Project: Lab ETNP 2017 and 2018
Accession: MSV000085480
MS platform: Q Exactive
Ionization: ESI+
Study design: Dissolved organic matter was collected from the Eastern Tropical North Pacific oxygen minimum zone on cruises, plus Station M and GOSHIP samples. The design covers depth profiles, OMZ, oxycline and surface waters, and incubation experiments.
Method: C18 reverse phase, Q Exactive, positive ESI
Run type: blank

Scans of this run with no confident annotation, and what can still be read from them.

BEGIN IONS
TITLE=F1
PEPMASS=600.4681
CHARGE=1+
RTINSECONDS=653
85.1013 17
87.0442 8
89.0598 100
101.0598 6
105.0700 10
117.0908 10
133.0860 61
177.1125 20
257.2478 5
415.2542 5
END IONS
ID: [M+NH4]+ of C30H62O10; probably Polidocanol, CCCCCCCCCCCCOCCOCCOCCOCCOCCOCCOCCOCCOCCO or a near isomer. This scan alone may not settle the call.
Structure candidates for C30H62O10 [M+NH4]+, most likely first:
0.25 Polidocanol, CCCCCCCCCCCCOCCOCCOCCOCCOCCOCCOCCOCCOCCO
0.75 something else
Fragment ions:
m/z 85.1013 C6H13+
m/z 87.0442 C4H7O2+
m/z 89.0598 C4H9O2+
m/z 101.0598 C5H9O2+
m/z 105.0700 C8H9+
m/z 117.0908 C6H13O2+
m/z 133.0860 C6H13O3+
m/z 177.1125 C8H17O4+
m/z 257.2478 C16H33O2+
m/z 415.2542 C18H39O10+ (C12H27N lost)

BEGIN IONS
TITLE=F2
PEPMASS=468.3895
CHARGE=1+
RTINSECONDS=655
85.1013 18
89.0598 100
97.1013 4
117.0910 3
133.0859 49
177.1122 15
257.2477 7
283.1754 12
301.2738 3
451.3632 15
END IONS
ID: Likely formula C24H50O7 ([M+NH4]+, ion C24H54NO7+). Likely class: Organooxygen compounds.
Structure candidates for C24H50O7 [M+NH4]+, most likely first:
0.38 Hexaethylene glycol monododecyl ether, CCCCCCCCCCCCOCCOCCOCCOCCOCCOCCO
0.05 CCCCCCCCCCC(C)OCCOCCOCCOCCOCCOCCO (in silico)
0.57 something else
Fragment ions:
m/z 85.1013 C6H13+
m/z 257.2477 C16H33O2+
m/z 283.1754 C12H27O7+ (C12H27N lost)
m/z 451.3632 C24H51O7+ (NH3 lost)

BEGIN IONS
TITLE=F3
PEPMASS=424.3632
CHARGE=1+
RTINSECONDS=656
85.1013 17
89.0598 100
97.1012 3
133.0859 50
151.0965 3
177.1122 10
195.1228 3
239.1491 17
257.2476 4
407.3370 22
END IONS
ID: [M+NH4]+ of C22H46O6; probably Laureth-5, CCCCCCCCCCCCOCCOCCOCCOCCOCCO or a near isomer. Likely class: Organooxygen compounds.
Structure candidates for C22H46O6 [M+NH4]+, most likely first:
0.82 Laureth-5, CCCCCCCCCCCCOCCOCCOCCOCCOCCO
0.18 something else
Fragment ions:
m/z 85.1013 C6H13+
m/z 239.1491 C10H23O6+ (C12H27N lost)
m/z 407.3370 C22H47O6+ (NH3 lost)

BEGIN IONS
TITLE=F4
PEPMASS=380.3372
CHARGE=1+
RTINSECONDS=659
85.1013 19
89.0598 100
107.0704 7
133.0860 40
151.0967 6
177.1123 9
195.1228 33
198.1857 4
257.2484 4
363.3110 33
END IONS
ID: [M+NH4]+ of C20H42O5; probably 3,6,9,12-Tetraoxatetracosan-1-ol, CCCCCCCCCCCCOCCOCCOCCOCCO or a near isomer. Likely class: Organooxygen compounds.
Structure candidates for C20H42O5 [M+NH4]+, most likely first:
0.82 3,6,9,12-Tetraoxatetracosan-1-ol, CCCCCCCCCCCCOCCOCCOCCOCCO
0.06 2-[2-[2-[2-(3-methylundecoxy)ethoxy]ethoxy]ethoxy]ethanol, CCCCCCCCC(C)CCOCCOCCOCCOCCO
0.12 something else
Fragment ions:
m/z 85.1013 C6H13+
m/z 107.0704 C4H11O3+
m/z 151.0967 C6H15O4+
m/z 195.1228 C8H19O5+ (C12H27N lost)
m/z 363.3110 C20H43O5+ (NH3 lost)

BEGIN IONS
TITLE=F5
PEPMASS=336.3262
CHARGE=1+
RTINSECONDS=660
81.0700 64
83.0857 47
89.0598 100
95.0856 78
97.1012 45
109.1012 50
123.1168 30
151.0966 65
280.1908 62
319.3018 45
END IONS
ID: Ion formula probably C22H42NO+.
Fragment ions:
m/z 81.0700 C6H9+
m/z 83.0857 C6H11+
m/z 95.0856 C7H11+
m/z 97.1012 C7H13+
m/z 109.1012 C8H13+
m/z 123.1168 C9H15+

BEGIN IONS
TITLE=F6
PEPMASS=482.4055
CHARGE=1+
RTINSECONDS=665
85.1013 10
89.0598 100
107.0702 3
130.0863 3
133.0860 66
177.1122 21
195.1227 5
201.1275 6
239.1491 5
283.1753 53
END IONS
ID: Likely formula C25H52O7 ([M+NH4]+, ion C25H56NO7+). Likely class: Organooxygen compounds.
Structure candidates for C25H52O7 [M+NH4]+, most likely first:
0.27 CCCCCCCCCCCCCOCCOCCOCCOCCOCCOCCO
0.08 CCCCCCCCCCCC(C)OCCOCCOCCOCCOCCOCCO (in silico)
0.65 something else
Fragment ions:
m/z 85.1013 C6H13+
m/z 195.1227 C8H19O5+
m/z 201.1275 C14H17O+
m/z 239.1491 C10H23O6+
m/z 283.1753 C12H27O7+ (C13H29N lost)

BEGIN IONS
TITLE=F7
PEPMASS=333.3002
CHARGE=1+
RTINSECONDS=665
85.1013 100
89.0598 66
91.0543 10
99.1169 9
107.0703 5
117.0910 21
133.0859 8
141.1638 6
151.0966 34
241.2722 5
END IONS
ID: Tentatively 2-[2-(2-tridecoxyethoxy)ethoxy]ethanol, CCCCCCCCCCCCCOCCOCCOCCO or a related isomer (C19H40O4, [M+H]+). Likely class: Organooxygen compounds.
Structure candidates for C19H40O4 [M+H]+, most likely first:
0.26 1-[1-(1-decoxypropan-2-yloxy)propan-2-yloxy]propan-2-ol, CCCCCCCCCCOCC(C)OCC(C)OCC(C)O
0.11 2-[2-(2-tridecoxyethoxy)ethoxy]ethanol, CCCCCCCCCCCCCOCCOCCOCCO
0.03 CC(CO)OCC(C)OCC(C)OC(C)(C)C(C)CC(C)(C)C
0.60 something else
Fragment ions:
m/z 85.1013 C6H13+
m/z 91.0543 C7H7+
m/z 99.1169 C7H15+
m/z 107.0703 C4H11O3+
m/z 117.0910 C6H13O2+
m/z 141.1638 C10H21+ (C9H20O4 lost)
m/z 151.0966 C6H15O4+ (C13H26 lost)

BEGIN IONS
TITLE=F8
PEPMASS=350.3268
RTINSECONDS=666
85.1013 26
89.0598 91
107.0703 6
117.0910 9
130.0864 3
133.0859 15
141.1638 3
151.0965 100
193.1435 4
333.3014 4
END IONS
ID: Tentatively 2-[2-(2-tridecoxyethoxy)ethoxy]ethanol, CCCCCCCCCCCCCOCCOCCOCCO or a related isomer (C19H40O4, [M+NH4]+).
Structure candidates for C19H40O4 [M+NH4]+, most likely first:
0.55 2-[2-(2-tridecoxyethoxy)ethoxy]ethanol, CCCCCCCCCCCCCOCCOCCOCCO
0.07 2-[2-[2-(11-methyldodecoxy)ethoxy]ethoxy]ethanol, CC(C)CCCCCCCCCCOCCOCCOCCO
0.38 something else
Fragment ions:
m/z 85.1013 C6H13+
m/z 107.0703 C4H11O3+
m/z 117.0910 C6H13O2+
m/z 151.0965 C6H15O4+ (C13H29N lost)
m/z 193.1435 C9H21O4+ (C10H23N lost)

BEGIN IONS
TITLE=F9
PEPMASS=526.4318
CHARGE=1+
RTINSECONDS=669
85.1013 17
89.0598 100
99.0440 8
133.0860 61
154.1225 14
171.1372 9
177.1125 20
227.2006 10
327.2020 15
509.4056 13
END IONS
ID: Likely formula C27H56O8 ([M+NH4]+, ion C27H60NO8+).
Structure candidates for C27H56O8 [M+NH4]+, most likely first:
0.19 CCCCCCCCCCCCCOCCOCCOCCOCCOCCOCCOCCO
0.10 CCCCCCCCCCCC(C)OCCOCCOCCOCCOCCOCCOCCO (in silico)
0.71 something else
Fragment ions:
m/z 85.1013 C6H13+
m/z 99.0440 C5H7O2+
m/z 154.1225 C9H16NO+
m/z 171.1372 C10H19O2+
m/z 227.2006 C14H27O2+
m/z 327.2020 C14H31O8+ (C13H29N lost)
m/z 509.4056 C27H57O8+ (NH3 lost)

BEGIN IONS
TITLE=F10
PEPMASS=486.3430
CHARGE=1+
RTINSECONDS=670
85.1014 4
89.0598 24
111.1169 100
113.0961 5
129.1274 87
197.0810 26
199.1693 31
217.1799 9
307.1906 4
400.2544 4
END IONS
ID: Likely formula C26H44O7 ([M+NH4]+, ion C26H48NO7+). This scan alone may not settle the call.
Fragment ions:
m/z 85.1014 C6H13+
m/z 111.1169 C8H15+
m/z 113.0961 C7H13O+
m/z 129.1274 C8H17O+
m/z 197.0810 C10H13O4+
m/z 199.1693 C12H23O2+
m/z 217.1799 C12H25O3+

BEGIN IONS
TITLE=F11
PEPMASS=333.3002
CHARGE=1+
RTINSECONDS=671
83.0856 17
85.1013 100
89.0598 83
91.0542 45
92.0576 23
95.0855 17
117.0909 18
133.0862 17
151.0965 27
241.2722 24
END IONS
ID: Tentatively 2-[2-(2-tridecoxyethoxy)ethoxy]ethanol, CCCCCCCCCCCCCOCCOCCOCCO or a related isomer (C19H40O4, [M+H]+). Likely class: Organooxygen compounds.
Structure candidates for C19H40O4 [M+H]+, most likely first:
0.39 2-[2-(2-tridecoxyethoxy)ethoxy]ethanol, CCCCCCCCCCCCCOCCOCCOCCO
0.61 something else
Fragment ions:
m/z 83.0856 C6H11+
m/z 85.1013 C6H13+
m/z 91.0542 C7H7+
m/z 95.0855 C7H11+
m/z 117.0909 C6H13O2+
m/z 151.0965 C6H15O4+ (C13H26 lost)

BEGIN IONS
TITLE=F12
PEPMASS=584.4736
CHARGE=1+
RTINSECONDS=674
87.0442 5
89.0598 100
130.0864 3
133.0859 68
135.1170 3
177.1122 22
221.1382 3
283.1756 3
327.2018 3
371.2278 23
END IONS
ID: Tentatively CCCCCCCCCCCCCCOCCOCCOCCOCCOCCOCCOCCOCCO or a related isomer (C30H62O9, [M+NH4]+). Likely class: Organooxygen compounds.
Structure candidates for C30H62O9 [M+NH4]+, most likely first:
0.59 CCCCCCCCCCCCCCOCCOCCOCCOCCOCCOCCOCCOCCO
0.41 something else
Fragment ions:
m/z 87.0442 C4H7O2+
m/z 89.0598 C4H9O2+
m/z 133.0859 C6H13O3+
m/z 177.1122 C8H17O4+
m/z 371.2278 C16H35O9+

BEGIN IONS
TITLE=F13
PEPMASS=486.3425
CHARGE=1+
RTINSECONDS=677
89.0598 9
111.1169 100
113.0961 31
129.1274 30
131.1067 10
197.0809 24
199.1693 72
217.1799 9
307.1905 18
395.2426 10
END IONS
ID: Formula candidates: C26H48NO7+ (score 0.65, explains 89%). Assuming C26H48NO7+: main product ions: 217.1799 C12H25O3+, 199.1693 C12H23O2+, 197.0809 C10H13O4+, 131.1067 C7H15O2+, 129.1274 C8H17O+, 113.0961 C7H13O+, 111.1169 C8H15+.

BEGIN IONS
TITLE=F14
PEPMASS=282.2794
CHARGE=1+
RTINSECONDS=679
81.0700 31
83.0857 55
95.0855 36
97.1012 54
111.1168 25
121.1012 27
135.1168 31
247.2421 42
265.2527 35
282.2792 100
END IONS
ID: Tentatively the lipid FA 18:1 amide (C18H35NO, [M+H]+).
Fragment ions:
m/z 81.0700 C6H9+
m/z 83.0857 C6H11+ (C12H25NO lost)
m/z 95.0855 C7H11+ (C11H25NO lost)
m/z 97.1012 C7H13+ (C11H23NO lost)
m/z 111.1168 C8H15+ (C10H21NO lost)
m/z 121.1012 C9H13+ (C9H23NO lost)
m/z 135.1168 C10H15+ (C8H21NO lost)
m/z 247.2421 C18H31+ (H2O + NH3 lost)
m/z 265.2527 C18H33O+ (NH3 lost)
m/z 282.2792 precursor

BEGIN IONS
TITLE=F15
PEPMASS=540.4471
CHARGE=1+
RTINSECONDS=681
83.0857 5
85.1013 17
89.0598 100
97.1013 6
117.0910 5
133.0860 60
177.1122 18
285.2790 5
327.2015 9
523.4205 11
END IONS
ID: Tentatively CCCCCCCCCCCCCCOCCOCCOCCOCCOCCOCCOCCO or a related isomer (C28H58O8, [M+NH4]+). Likely class: Organooxygen compounds.
Structure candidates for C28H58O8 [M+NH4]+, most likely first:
0.53 CCCCCCCCCCCCCCOCCOCCOCCOCCOCCOCCOCCO
0.47 something else
Fragment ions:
m/z 83.0857 C6H11+
m/z 85.1013 C6H13+
m/z 97.1013 C7H13+
m/z 117.0910 C6H13O2+
m/z 285.2790 C18H37O2+
m/z 327.2015 C14H31O8+
m/z 523.4205 C28H59O8+ (NH3 lost)

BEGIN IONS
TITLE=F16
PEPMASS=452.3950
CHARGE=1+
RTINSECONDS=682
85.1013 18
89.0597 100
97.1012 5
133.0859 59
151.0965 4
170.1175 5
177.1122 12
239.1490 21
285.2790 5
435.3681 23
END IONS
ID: [M+NH4]+ of C24H50O6; probably CCCCCCCCCCCCCCOCCOCCOCCOCCOCCO or a near isomer. Likely class: Organooxygen compounds.
Structure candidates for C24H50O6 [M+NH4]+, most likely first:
0.72 CCCCCCCCCCCCCCOCCOCCOCCOCCOCCO
0.28 something else
Fragment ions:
m/z 85.1013 C6H13+
m/z 97.1012 C7H13+
m/z 151.0965 C6H15O4+
m/z 170.1175 C9H16NO2+
m/z 239.1490 C10H23O6+
m/z 435.3681 C24H51O6+ (NH3 lost)

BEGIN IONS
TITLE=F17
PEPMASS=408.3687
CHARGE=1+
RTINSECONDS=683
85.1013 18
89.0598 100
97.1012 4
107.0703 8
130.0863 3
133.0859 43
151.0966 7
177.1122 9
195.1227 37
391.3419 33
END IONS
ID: Tentatively 2-[2-[2-(2-tetradecoxyethoxy)ethoxy]ethoxy]ethanol, CCCCCCCCCCCCCCOCCOCCOCCOCCO or a related isomer (C22H46O5, [M+NH4]+).
Structure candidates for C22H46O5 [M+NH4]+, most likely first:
0.69 2-[2-[2-(2-tetradecoxyethoxy)ethoxy]ethoxy]ethanol, CCCCCCCCCCCCCCOCCOCCOCCOCCO
0.31 something else
Fragment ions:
m/z 85.1013 C6H13+
m/z 107.0703 C4H11O3+
m/z 151.0966 C6H15O4+
m/z 195.1227 C8H19O5+
m/z 391.3419 C22H47O5+ (NH3 lost)

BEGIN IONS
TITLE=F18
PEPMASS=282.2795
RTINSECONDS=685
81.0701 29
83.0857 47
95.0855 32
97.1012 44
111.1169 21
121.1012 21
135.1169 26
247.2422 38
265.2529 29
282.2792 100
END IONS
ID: Tentatively the lipid FA 18:1 amide (C18H35NO, [M+H]+).
Fragment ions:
m/z 81.0701 C6H9+
m/z 83.0857 C6H11+ (C12H25NO lost)
m/z 95.0855 C7H11+ (C11H25NO lost)
m/z 97.1012 C7H13+ (C11H23NO lost)
m/z 111.1169 C8H15+ (C10H21NO lost)
m/z 121.1012 C9H13+ (C9H23NO lost)
m/z 135.1169 C10H15+ (C8H21NO lost)
m/z 247.2422 C18H31+ (H2O + NH3 lost)
m/z 265.2529 C18H33O+ (NH3 lost)
m/z 282.2792 precursor

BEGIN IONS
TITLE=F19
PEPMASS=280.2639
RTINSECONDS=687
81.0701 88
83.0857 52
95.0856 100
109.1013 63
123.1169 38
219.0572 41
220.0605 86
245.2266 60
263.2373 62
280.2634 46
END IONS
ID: Probably FA 18:2 amide, C18H33NO, as [M+H]+.
Fragment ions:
m/z 81.0701 C6H9+ (C12H25NO lost)
m/z 83.0857 C6H11+ (C12H23NO lost)
m/z 95.0856 C7H11+ (C11H23NO lost)
m/z 109.1013 C8H13+ (C10H21NO lost)
m/z 123.1169 C9H15+ (C9H19NO lost)
m/z 245.2266 C18H29+ (H2O + NH3 lost)
m/z 263.2373 C18H31O+ (NH3 lost)
m/z 280.2634 precursor

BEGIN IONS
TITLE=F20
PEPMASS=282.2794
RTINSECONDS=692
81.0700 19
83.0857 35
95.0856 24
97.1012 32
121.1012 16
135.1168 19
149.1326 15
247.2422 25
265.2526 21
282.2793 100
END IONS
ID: Tentatively the lipid FA 18:1 amide (C18H35NO, [M+H]+).
Fragment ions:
m/z 81.0700 C6H9+
m/z 83.0857 C6H11+ (C12H25NO lost)
m/z 95.0856 C7H11+ (C11H25NO lost)
m/z 97.1012 C7H13+ (C11H23NO lost)
m/z 121.1012 C9H13+ (C9H23NO lost)
m/z 135.1168 C10H15+ (C8H21NO lost)
m/z 149.1326 C11H17+ (C7H19NO lost)
m/z 247.2422 C18H31+ (H2O + NH3 lost)
m/z 265.2526 C18H33O+ (NH3 lost)
m/z 282.2793 precursor

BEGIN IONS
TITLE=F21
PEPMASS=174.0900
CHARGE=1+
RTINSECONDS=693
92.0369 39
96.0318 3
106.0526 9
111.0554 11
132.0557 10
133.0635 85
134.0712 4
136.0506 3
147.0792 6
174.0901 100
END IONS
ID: By mass alone: 132.0557 C7H6N3+.

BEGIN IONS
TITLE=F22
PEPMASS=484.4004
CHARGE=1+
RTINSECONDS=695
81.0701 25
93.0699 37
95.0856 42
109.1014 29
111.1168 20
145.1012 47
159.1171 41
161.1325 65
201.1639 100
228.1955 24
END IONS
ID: Ion formula probably C28H54NO5+.
Fragment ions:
m/z 81.0701 C6H9+
m/z 93.0699 C7H9+
m/z 95.0856 C7H11+
m/z 109.1014 C8H13+
m/z 111.1168 C8H15+
m/z 145.1012 C11H13+
m/z 159.1171 C12H15+
m/z 161.1325 C12H17+
m/z 201.1639 C15H21+
m/z 228.1955 C13H26NO2+

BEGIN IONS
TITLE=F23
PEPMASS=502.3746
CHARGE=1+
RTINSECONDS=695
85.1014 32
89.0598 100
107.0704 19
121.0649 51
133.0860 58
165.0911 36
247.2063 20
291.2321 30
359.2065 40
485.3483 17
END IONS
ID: Tentatively CCCCCCCCCc1ccc(OCCOCCOCCOCCOCCOCCO)cc1 or a related isomer (C27H48O7, [M+NH4]+).
Structure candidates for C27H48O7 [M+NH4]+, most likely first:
0.19 CCCCCCCCCc1ccc(OCCOCCOCCOCCOCCOCCO)cc1
0.06 CCCCCCC(C)(C)c1ccc(OCCOCCOCCOCCOCCOCCO)cc1
0.03 CCCCCCCCCc1ccccc1OCCOCCOCCOCCOCCOCCO
0.72 something else
Fragment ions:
m/z 85.1014 C6H13+
m/z 107.0704 C4H11O3+
m/z 121.0649 C8H9O+
m/z 165.0911 C10H13O2+
m/z 247.2063 C17H27O+
m/z 359.2065 C18H31O7+ (C9H21N lost)
m/z 485.3483 C27H49O7+ (NH3 lost)

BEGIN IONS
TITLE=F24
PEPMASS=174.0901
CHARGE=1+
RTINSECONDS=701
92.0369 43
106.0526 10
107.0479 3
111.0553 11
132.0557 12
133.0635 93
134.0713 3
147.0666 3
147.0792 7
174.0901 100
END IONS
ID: By mass alone: 132.0557 C7H6N3+.

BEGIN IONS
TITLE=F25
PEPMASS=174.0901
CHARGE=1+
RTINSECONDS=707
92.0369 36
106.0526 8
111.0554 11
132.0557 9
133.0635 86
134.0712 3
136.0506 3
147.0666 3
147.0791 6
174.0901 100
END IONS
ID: By mass alone: 132.0557 C7H6N3+.

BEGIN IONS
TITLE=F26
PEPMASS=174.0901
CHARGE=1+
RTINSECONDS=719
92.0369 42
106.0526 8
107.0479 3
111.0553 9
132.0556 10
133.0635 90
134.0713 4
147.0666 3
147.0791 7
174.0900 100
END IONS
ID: By mass alone: 132.0556 C7H6N3+.

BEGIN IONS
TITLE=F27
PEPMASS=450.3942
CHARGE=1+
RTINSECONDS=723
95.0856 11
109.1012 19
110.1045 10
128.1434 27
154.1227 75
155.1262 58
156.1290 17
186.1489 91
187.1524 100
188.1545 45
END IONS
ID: The ion is C28H52NO3+.
Fragment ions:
m/z 95.0856 C7H11+
m/z 109.1012 C8H13+
m/z 128.1434 C8H18N+
m/z 154.1227 C9H16NO+
m/z 186.1489 C10H20NO2+

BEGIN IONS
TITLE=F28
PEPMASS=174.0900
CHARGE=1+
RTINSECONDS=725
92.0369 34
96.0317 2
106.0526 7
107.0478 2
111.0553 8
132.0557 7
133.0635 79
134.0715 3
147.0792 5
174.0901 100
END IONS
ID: By mass alone: 132.0557 C7H6N3+.

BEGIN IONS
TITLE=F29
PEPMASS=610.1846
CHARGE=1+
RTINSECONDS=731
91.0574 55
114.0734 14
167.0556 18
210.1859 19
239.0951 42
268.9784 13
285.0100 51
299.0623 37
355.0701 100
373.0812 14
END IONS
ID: Likely siloxane background ion.

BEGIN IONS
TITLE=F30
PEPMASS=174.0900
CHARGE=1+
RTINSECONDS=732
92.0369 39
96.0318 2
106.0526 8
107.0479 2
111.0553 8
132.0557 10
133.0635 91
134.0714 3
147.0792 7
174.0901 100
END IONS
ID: By mass alone: 132.0557 C7H6N3+.
